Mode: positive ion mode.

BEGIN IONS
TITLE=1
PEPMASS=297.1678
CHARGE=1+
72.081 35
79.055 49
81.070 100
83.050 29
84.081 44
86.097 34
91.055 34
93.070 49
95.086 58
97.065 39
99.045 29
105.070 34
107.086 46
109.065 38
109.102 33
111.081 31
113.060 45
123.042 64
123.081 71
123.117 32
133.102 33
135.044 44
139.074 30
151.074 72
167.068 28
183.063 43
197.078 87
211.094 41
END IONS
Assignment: Small ions: 133.102 C10H13+, 123.117 C9H15+, 113.060 C6H9O2+, 111.081 C7H11O+, 109.102 C8H13+, 107.086 C8H11+, 105.070 C8H9+, 99.045 C5H7O2+, 97.065 C6H9O+, 95.086 C7H11+, 93.070 C7H9+, 91.055 C7H7+, 86.097 C5H12N+, 84.081 C5H10N+, 83.050 C5H7O+, 81.070 C6H9+, 79.055 C6H7+, 72.081 C4H10N+. Retention time: 9.1 min.

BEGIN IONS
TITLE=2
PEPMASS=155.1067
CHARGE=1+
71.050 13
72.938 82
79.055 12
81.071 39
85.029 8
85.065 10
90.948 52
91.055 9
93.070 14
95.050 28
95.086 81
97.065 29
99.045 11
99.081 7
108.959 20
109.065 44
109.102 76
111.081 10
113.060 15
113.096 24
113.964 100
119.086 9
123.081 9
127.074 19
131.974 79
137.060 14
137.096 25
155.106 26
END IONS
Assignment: C9H15O2+; most likely C9H14O2 as [M+H]+. No structure assigned. (p = 0.73). Retention time: 9.1 min.
Peaks:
m/z 71.050 C4H7O+ (C5H8O lost)
m/z 79.055 C6H7+ (C3H8O2 lost)
m/z 81.071 C6H9+ (C3H6O2 lost)
m/z 85.029 C4H5O2+ (C5H10 lost)
m/z 85.065 C5H9O+ (C4H6O lost)
m/z 91.055 C7H7+ (C2H8O2 lost)
m/z 93.070 C7H9+ (C2H6O2 lost)
m/z 95.050 C6H7O+ (C3H8O lost)
m/z 95.086 C7H11+ (C2H4O2 lost)
m/z 97.065 C6H9O+ (C3H6O lost)
m/z 99.045 C5H7O2+ (C4H8 lost)
m/z 99.081 C6H11O+ (C3H4O lost)
m/z 109.065 C7H9O+ (C2H6O lost)
m/z 109.102 C8H13+ (CH2O2 lost)
m/z 111.081 C7H11O+ (C2H4O lost)
m/z 113.060 C6H9O2+ (C3H6 lost)
m/z 113.096 C7H13O+ (C2H2O lost)
m/z 119.086 C9H11+ (2 H2O lost)
m/z 123.081 C8H11O+ (CH4O lost)
m/z 137.096 C9H13O+ (H2O lost)
m/z 155.106 C9H15O2+ (precursor)

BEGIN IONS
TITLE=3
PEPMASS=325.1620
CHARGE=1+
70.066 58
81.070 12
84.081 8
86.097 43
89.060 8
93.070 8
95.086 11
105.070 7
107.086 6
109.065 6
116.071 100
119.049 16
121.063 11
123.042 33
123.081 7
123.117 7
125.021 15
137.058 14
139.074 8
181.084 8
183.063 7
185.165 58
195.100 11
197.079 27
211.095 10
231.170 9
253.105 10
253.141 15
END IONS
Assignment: Tentative composition C13H21N6O4+. (p = 0.57). Retention time: 9.2 min.
Peaks:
m/z 70.066 C4H8N+
m/z 81.070 C6H9+
m/z 84.081 C5H10N+
m/z 86.097 C5H12N+
m/z 89.060 C4H9O2+
m/z 93.070 C7H9+
m/z 95.086 C7H11+
m/z 105.070 C8H9+
m/z 107.086 C8H11+
m/z 109.065 C7H9O+
m/z 116.071 C5H10NO2+
m/z 119.049 C8H7O+
m/z 121.063 C6H7N3+•
m/z 123.081 C8H11O+
m/z 123.117 C9H15+
m/z 181.084 C6H9N6O+
m/z 185.165 C10H21N2O+
m/z 195.100 C7H11N6O+
m/z 197.079 C6H9N6O2+
m/z 211.095 C7H11N6O2+
m/z 253.105 C9H13N6O3+ (C4H8O lost)
m/z 253.141 C10H17N6O2+ (C3H4O2 lost)

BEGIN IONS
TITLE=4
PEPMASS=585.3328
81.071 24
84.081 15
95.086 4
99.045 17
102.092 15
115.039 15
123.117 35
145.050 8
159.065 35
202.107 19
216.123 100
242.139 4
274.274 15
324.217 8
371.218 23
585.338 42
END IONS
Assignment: Candidate ion formulas, none certain: C36H45N2O5+ 0.31. Small ions: 123.117 C9H15+, 115.039 C5H7O3+, 102.092 C5H12NO+, 99.045 C5H7O2+, 84.081 C5H10N+, 81.071 C6H9+. Retention time: 9.4 min.

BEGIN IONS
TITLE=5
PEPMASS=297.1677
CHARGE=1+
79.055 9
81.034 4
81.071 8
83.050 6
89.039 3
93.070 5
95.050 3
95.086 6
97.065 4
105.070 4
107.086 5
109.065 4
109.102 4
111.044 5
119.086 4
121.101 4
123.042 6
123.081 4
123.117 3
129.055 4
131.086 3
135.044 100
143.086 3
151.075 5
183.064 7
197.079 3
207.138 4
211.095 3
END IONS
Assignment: Tentative composition C14H26NaO5+. Another ion of the same compound would help confirm this. (p = 0.55). Retention time: 9.3 min.
Peaks:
m/z 79.055 C6H7+
m/z 81.071 C6H9+
m/z 83.050 C5H7O+
m/z 93.070 C7H9+
m/z 95.086 C7H11+
m/z 97.065 C6H9O+
m/z 107.086 C8H11+
m/z 109.065 C7H9O+
m/z 109.102 C8H13+
m/z 111.044 C6H7O2+
m/z 123.042 C5H8NaO2+
m/z 135.044 C8H7O2+
m/z 151.075 C9H11O2+
m/z 183.064 C7H12NaO4+

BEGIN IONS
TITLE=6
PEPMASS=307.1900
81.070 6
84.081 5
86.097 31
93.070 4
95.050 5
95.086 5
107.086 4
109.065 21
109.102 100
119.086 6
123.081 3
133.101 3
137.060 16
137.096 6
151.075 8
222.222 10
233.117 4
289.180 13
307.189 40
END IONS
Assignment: Neutral losses: H2O to 289.180. Small ions: 137.096 C9H13O+, 119.086 C9H11+, 109.102 C8H13+, 109.065 C7H9O+, 95.050 C6H7O+, 86.097 C5H12N+, 84.081 C5H10N+, 81.070 C6H9+. Retention time: 9.7 min.

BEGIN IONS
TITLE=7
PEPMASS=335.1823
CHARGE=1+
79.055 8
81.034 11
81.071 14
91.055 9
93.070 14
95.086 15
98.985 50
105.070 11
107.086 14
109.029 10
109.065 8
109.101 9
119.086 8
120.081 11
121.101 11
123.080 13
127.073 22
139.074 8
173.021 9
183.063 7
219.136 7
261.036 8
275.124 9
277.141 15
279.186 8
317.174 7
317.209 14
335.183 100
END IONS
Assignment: Neutral losses: H2O to 317.174. Small ions: 123.080 C8H11O+, 121.101 C9H13+, 120.081 C8H10N+, 119.086 C9H11+, 109.101 C8H13+, 109.065 C7H9O+, 109.029 C6H5O2+, 107.086 C8H11+, 105.070 C8H9+, 95.086 C7H11+, 93.070 C7H9+, 91.055 C7H7+, 81.071 C6H9+, 81.034 C5H5O+, 79.055 C6H7+. Retention time: 9.6 min.

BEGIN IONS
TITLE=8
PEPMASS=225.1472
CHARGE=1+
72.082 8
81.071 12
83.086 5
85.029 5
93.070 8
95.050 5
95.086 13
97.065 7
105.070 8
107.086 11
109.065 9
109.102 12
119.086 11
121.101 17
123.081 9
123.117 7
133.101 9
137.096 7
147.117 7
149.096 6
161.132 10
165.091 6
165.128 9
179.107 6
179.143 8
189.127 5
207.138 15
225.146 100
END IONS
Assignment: Neutral losses: H2O to 207.138, CH2O2 to 179.143, C2H4O2 to 165.128, CH2O2 + H2O to 161.132. Small ions: 165.128 C11H17O+, 161.132 C12H17+, 149.096 C10H13O+, 147.117 C11H15+, 137.096 C9H13O+, 133.101 C10H13+, 123.117 C9H15+, 123.081 C8H11O+, 121.101 C9H13+, 119.086 C9H11+, 109.102 C8H13+, 109.065 C7H9O+, 107.086 C8H11+, 105.070 C8H9+, 97.065 C6H9O+, 95.086 C7H11+, 95.050 C6H7O+, 93.070 C7H9+, 85.029 C4H5O2+, 83.086 C6H11+, 72.082 C4H10N+. Retention time: 9.8 min.

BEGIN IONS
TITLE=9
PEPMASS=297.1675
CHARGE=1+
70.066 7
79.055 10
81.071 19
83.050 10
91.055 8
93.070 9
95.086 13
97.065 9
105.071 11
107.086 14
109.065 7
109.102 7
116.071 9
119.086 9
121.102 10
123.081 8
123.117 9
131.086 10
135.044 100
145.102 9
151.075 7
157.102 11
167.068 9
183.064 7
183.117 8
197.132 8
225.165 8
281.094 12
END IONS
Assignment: Tentative composition C14H26NaO5+. Another ion of the same compound would help confirm this. (p = 0.59). Retention time: 9.3 min.
Peaks:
m/z 79.055 C6H7+
m/z 81.071 C6H9+
m/z 83.050 C5H7O+
m/z 91.055 C7H7+
m/z 93.070 C7H9+
m/z 95.086 C7H11+
m/z 97.065 C6H9O+
m/z 105.071 C8H9+
m/z 107.086 C8H11+
m/z 109.065 C7H9O+
m/z 109.102 C8H13+
m/z 119.086 C9H11+
m/z 121.102 C9H13+
m/z 123.081 C8H11O+
m/z 123.117 C9H15+
m/z 131.086 C10H11+
m/z 135.044 C8H7O2+
m/z 145.102 C11H13+
m/z 151.075 C9H11O2+
m/z 157.102 C12H13+
m/z 167.068 C7H12NaO3+
m/z 183.064 C7H12NaO4+

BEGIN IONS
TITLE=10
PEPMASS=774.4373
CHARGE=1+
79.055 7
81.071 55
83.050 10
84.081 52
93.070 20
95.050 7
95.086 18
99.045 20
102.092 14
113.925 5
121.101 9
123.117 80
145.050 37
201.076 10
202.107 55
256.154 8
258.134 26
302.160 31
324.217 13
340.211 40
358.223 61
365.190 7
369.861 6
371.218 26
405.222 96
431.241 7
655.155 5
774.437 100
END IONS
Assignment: Small ions: 123.117 C9H15+, 121.101 C9H13+, 102.092 C5H12NO+, 99.045 C5H7O2+, 95.086 C7H11+, 95.050 C6H7O+, 93.070 C7H9+, 84.081 C5H10N+, 83.050 C5H7O+, 81.071 C6H9+. Retention time: 9.5 min.

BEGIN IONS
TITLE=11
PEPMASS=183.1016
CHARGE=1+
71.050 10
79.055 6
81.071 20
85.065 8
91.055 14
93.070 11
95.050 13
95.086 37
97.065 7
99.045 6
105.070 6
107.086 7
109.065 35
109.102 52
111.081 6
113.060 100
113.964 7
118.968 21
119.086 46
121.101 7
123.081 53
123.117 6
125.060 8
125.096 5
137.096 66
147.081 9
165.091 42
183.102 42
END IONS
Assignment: C10H15O3+; most likely C10H14O3 as [M+H]+. No structure assigned. This scan alone may not settle the call. (p = 0.78). Retention time: 9.0 min.
Peaks:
m/z 71.050 C4H7O+
m/z 79.055 C6H7+
m/z 81.071 C6H9+
m/z 85.065 C5H9O+ (C5H6O2 lost)
m/z 91.055 C7H7+ (C3H8O3 lost)
m/z 93.070 C7H9+ (C3H6O3 lost)
m/z 95.050 C6H7O+ (C4H8O2 lost)
m/z 95.086 C7H11+ (C3H4O3 lost)
m/z 97.065 C6H9O+ (C4H6O2 lost)
m/z 99.045 C5H7O2+ (C5H8O lost)
m/z 105.070 C8H9+ (C2H6O3 lost)
m/z 107.086 C8H11+ (C2H4O3 lost)
m/z 109.065 C7H9O+ (C3H6O2 lost)
m/z 109.102 C8H13+ (C2H2O3 lost)
m/z 111.081 C7H11O+ (C3H4O2 lost)
m/z 113.060 C6H9O2+ (C4H6O lost)
m/z 119.086 C9H11+ (CH2O2 + H2O lost)
m/z 121.101 C9H13+ (CH2O3 lost)
m/z 123.081 C8H11O+ (C2H4O2 lost)
m/z 125.060 C7H9O2+ (C3H6O lost)
m/z 125.096 C8H13O+ (C2H2O2 lost)
m/z 137.096 C9H13O+ (CH2O2 lost)
m/z 147.081 C10H11O+ (2 H2O lost)
m/z 165.091 C10H13O2+ (H2O lost)
m/z 183.102 C10H15O3+ (precursor)

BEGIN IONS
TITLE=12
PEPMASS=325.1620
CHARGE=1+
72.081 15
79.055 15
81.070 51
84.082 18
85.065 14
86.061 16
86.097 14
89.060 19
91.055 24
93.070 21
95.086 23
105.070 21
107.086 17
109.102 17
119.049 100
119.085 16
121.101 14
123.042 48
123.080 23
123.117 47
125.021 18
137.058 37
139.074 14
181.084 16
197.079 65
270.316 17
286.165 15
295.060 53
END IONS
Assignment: Small ions: 123.117 C9H15+, 123.080 C8H11O+, 121.101 C9H13+, 119.085 C9H11+, 109.102 C8H13+, 107.086 C8H11+, 105.070 C8H9+, 95.086 C7H11+, 93.070 C7H9+, 91.055 C7H7+, 89.060 C4H9O2+, 86.097 C5H12N+, 86.061 C4H8NO+, 85.065 C5H9O+, 84.082 C5H10N+, 81.070 C6H9+, 79.055 C6H7+, 72.081 C4H10N+. Retention time: 9.3 min.

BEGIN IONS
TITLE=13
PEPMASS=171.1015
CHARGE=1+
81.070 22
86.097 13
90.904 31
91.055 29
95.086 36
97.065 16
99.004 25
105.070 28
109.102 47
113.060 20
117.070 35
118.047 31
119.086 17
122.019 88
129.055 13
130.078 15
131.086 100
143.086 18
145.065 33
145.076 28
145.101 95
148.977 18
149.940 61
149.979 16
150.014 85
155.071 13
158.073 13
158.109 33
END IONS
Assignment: Neutral losses: C3H6 to 129.055, 3 H2O to 117.070. Small ions: 155.071 C8H11O3+, 129.055 C6H9O3+, 119.086 C9H11+, 113.060 C6H9O2+, 109.102 C8H13+, 105.070 C8H9+, 97.065 C6H9O+, 95.086 C7H11+, 81.070 C6H9+. Retention time: 9.2 min.

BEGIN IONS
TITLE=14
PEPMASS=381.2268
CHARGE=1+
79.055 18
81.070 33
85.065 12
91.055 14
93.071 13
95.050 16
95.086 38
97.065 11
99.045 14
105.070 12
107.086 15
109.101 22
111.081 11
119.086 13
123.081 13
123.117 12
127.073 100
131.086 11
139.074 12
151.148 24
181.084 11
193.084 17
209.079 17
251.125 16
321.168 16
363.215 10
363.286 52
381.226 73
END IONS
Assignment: Small ions: 151.148 C11H19+, 131.086 C10H11+, 123.117 C9H15+, 123.081 C8H11O+, 119.086 C9H11+, 111.081 C7H11O+, 109.101 C8H13+, 107.086 C8H11+, 105.070 C8H9+, 99.045 C5H7O2+, 97.065 C6H9O+, 95.086 C7H11+, 95.050 C6H7O+, 93.071 C7H9+, 91.055 C7H7+, 85.065 C5H9O+, 81.070 C6H9+, 79.055 C6H7+. Retention time: 9.6 min.

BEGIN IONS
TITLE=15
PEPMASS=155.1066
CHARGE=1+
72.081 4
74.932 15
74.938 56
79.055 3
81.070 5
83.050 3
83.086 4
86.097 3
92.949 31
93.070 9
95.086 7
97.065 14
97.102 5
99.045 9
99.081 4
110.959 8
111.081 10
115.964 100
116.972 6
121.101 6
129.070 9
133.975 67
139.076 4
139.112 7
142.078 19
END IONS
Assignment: C9H15O2+; most likely C9H14O2 as [M+H]+. No structure assigned. Some main peaks are unassigned, so the spectrum may be mixed. Retention time: 9.2 min.

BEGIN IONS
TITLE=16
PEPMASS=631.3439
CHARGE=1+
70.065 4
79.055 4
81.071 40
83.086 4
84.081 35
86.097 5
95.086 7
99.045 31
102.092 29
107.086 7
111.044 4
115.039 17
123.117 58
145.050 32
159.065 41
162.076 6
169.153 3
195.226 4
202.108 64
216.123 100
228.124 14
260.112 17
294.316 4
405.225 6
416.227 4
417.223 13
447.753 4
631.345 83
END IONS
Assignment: Candidate ion formulas, none certain: C30H51N2O12+ 0.25. Small ions: 123.117 C9H15+, 115.039 C5H7O3+, 107.086 C8H11+, 102.092 C5H12NO+, 99.045 C5H7O2+, 95.086 C7H11+, 84.081 C5H10N+, 81.071 C6H9+. Retention time: 8.8 min.

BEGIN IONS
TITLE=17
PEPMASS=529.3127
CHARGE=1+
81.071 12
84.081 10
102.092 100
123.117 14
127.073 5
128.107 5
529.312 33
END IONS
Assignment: Small ions: 123.117 C9H15+, 102.092 C5H12NO+, 84.081 C5H10N+, 81.071 C6H9+. Retention time: 9.1 min.

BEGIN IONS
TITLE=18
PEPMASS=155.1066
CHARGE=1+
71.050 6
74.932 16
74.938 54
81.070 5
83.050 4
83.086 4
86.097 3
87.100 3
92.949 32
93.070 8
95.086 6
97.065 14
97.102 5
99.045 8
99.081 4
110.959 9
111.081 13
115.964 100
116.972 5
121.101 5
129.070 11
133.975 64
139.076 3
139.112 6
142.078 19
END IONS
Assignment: C9H15O2+; most likely C9H14O2 as [M+H]+. No structure assigned. Some main peaks are unassigned, so the spectrum may be mixed. Retention time: 9.2 min.

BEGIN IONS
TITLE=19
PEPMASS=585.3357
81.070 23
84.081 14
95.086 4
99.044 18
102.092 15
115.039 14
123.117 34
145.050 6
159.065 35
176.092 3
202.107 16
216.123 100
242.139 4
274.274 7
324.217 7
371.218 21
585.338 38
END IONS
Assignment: Tentative composition C29H49N2O10+. (p = 0.58). Retention time: 9.4 min.
Peaks:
m/z 81.070 C6H9+
m/z 84.081 C5H10N+
m/z 95.086 C7H11+
m/z 99.044 C5H7O2+
m/z 102.092 C5H12NO+
m/z 115.039 C5H7O3+
m/z 123.117 C9H15+
m/z 145.050 C6H9O4+
m/z 159.065 C7H11O4+
m/z 202.107 C9H16NO4+
m/z 216.123 C10H18NO4+
m/z 242.139 C12H20NO4+
m/z 274.274 C16H36NO2+
m/z 324.217 C18H30NO4+
m/z 371.218 C18H31N2O6+
m/z 585.338 C29H49N2O10+ (precursor)

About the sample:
Source given for the study: Streptomyces
Mass spectrometer: Q Exactive
Extract: methanol
Title: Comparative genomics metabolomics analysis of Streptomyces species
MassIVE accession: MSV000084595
